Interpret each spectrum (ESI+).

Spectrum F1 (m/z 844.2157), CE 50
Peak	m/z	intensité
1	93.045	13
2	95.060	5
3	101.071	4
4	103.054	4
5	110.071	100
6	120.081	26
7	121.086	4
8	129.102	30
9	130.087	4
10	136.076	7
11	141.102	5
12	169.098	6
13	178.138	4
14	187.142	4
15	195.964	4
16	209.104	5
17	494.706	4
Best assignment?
Small ions: 141.102 C7H13N2O+, 136.076 C8H10NO+, 129.102 C6H13N2O+, 120.081 C8H10N+, 110.071 C5H8N3+, 95.060 C5H7N2+, 93.045 C5H5N2+. Commonly read as 120.081 (phenylalanine immonium), 110.071 (histidine immonium), though other structures fit. Retention 14.5 min.

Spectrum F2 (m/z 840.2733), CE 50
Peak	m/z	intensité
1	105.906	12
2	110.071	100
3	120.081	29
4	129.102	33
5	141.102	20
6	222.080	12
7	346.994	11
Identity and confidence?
Small ions: 141.102 C7H13N2O+, 129.102 C6H13N2O+, 120.081 C8H10N+, 110.071 C5H8N3+. Commonly read as 120.081 (phenylalanine immonium), 110.071 (histidine immonium), though other structures fit. Retention 13.8 min.

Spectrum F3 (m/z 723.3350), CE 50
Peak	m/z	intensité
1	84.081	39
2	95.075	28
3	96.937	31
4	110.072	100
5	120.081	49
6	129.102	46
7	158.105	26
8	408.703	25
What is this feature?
Small ions: 129.102 C6H13N2O+, 120.081 C8H10N+, 110.072 C5H8N3+, 84.081 C5H10N+. Commonly read as 120.081 (phenylalanine immonium), 110.072 (histidine immonium), 84.081 (lysine or pipecolate immonium), though other structures fit. The spectrum may be mixed. Retention 13.9 min.

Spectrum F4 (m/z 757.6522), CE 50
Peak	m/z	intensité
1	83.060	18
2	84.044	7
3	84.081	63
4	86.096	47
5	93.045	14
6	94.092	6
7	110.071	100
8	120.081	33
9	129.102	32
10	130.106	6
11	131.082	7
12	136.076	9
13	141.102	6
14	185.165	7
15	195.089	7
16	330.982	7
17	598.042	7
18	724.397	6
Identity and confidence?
Small ions: 141.102 C7H13N2O+, 131.082 C5H11N2O2+, 129.102 C6H13N2O+, 120.081 C8H10N+, 110.071 C5H8N3+, 93.045 C5H5N2+, 86.096 C5H12N+, 84.081 C5H10N+, 84.044 C4H6NO+, 83.060 C4H7N2+. Commonly read as 120.081 (phenylalanine immonium), 110.071 (histidine immonium), 86.096 (leucine or isoleucine immonium), though other structures fit. Retention 13.8 min.

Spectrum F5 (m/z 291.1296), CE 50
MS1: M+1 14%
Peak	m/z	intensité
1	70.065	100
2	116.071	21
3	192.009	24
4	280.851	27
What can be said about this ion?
Tentatively Argininosuccinic acid, N=C(NCCCC(N)C(=O)O)NC(CC(=O)O)C(=O)O or a related isomer (C10H18N4O6, [M+H]+). Retention 14.2 min.
Candidates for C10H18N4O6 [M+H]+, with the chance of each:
- 0.41 Argininosuccinic acid, N=C(NCCCC(N)C(=O)O)NC(CC(=O)O)C(=O)O
- 0.59 not listed
Peaks:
- 116.071 = C5H10NO2+
- 70.065 = C4H8N+

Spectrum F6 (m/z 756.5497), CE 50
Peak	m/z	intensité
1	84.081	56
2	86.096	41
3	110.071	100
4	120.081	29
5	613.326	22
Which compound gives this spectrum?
Small ions: 120.081 C8H10N+, 110.071 C5H8N3+, 86.096 C5H12N+, 84.081 C5H10N+. Commonly read as 120.081 (phenylalanine immonium), 110.071 (histidine immonium), 86.096 (leucine or isoleucine immonium), though other structures fit. The spectrum may be mixed. Retention 14.2 min.

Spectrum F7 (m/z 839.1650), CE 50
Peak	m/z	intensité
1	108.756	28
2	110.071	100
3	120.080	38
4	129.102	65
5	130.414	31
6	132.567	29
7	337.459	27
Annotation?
Best ion formula, uncertain: C25H43N7O17P3S+. What was isolated is the M+1 isotope of that ion. The spectrum may be mixed. Retention 14.6 min.

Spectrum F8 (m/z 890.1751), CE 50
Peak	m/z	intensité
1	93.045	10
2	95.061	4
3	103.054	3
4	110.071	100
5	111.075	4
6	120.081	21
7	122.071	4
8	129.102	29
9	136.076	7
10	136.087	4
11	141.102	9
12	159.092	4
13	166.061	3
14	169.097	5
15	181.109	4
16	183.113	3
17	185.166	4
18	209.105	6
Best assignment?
Small ions: 141.102 C7H13N2O+, 136.076 C8H10NO+, 129.102 C6H13N2O+, 120.081 C8H10N+, 110.071 C5H8N3+, 93.045 C5H5N2+. Commonly read as 120.081 (phenylalanine immonium), 110.071 (histidine immonium), though other structures fit. Retention 13.8 min.

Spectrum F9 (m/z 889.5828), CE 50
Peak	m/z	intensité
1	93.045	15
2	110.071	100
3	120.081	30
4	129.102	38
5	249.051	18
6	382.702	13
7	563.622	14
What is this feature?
Small ions: 129.102 C6H13N2O+, 120.081 C8H10N+, 110.071 C5H8N3+, 93.045 C5H5N2+. Commonly read as 120.081 (phenylalanine immonium), 110.071 (histidine immonium), though other structures fit. The spectrum may be mixed. Retention 14.2 min.

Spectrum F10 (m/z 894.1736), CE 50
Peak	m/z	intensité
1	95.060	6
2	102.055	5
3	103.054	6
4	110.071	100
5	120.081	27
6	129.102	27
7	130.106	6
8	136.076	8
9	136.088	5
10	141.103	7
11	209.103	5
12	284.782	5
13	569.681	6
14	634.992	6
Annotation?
Small ions: 136.076 C8H10NO+, 129.102 C6H13N2O+, 120.081 C8H10N+, 110.071 C5H8N3+, 103.054 C8H7+, 102.055 C4H8NO2+, 95.060 C5H7N2+. Commonly read as 120.081 (phenylalanine immonium), 110.071 (histidine immonium), though other structures fit. Retention 14.2 min.

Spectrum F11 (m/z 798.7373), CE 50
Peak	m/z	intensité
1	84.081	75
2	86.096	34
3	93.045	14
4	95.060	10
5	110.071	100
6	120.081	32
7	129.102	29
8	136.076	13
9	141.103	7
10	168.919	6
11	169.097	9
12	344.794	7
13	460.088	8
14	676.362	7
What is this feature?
Small ions: 169.097 C8H13N2O2+, 141.103 C7H13N2O+, 136.076 C8H10NO+, 129.102 C6H13N2O+, 120.081 C8H10N+, 110.071 C5H8N3+, 95.060 C5H7N2+, 93.045 C5H5N2+, 86.096 C5H12N+, 84.081 C5H10N+. Commonly read as 120.081 (phenylalanine immonium), 110.071 (histidine immonium), 86.096 (leucine or isoleucine immonium), though other structures fit. Retention 14.5 min.

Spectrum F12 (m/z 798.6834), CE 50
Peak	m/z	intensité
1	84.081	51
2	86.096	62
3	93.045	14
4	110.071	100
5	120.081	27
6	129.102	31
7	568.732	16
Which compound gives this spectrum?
Small ions: 129.102 C6H13N2O+, 120.081 C8H10N+, 110.071 C5H8N3+, 93.045 C5H5N2+, 86.096 C5H12N+, 84.081 C5H10N+. Commonly read as 120.081 (phenylalanine immonium), 110.071 (histidine immonium), 86.096 (leucine or isoleucine immonium), though other structures fit. Retention 13.8 min.

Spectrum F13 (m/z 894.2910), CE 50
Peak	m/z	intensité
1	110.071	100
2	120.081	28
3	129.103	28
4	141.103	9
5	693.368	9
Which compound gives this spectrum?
Small ions: 120.081 C8H10N+, 110.071 C5H8N3+. Commonly read as 120.081 (phenylalanine immonium), 110.071 (histidine immonium), though other structures fit. Retention 14.1 min.

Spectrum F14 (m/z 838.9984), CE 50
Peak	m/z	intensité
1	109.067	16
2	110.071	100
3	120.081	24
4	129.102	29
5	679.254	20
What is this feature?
Small ions: 129.102 C6H13N2O+, 120.081 C8H10N+, 110.071 C5H8N3+. Commonly read as 120.081 (phenylalanine immonium), 110.071 (histidine immonium), though other structures fit. The spectrum may be mixed. Retention 14.5 min.

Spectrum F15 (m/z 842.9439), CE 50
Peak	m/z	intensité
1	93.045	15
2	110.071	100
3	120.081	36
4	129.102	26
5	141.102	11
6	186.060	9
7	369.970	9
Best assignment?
Small ions: 141.102 C7H13N2O+, 129.102 C6H13N2O+, 120.081 C8H10N+, 110.071 C5H8N3+, 93.045 C5H5N2+. Commonly read as 120.081 (phenylalanine immonium), 110.071 (histidine immonium), though other structures fit. Retention 13.8 min.

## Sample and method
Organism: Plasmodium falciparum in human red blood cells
Instrument: Thermo Orbitrap Exploris 240
Sample metadata: treatment: vehicle (DMSO); health: infected; strain: PfD7-GFP; time: 8 h; material: red blood cells; chromatography: HILIC; Atlantis Premier BEH Z-HILIC (100 x 2.1mm, 1.7um)
Data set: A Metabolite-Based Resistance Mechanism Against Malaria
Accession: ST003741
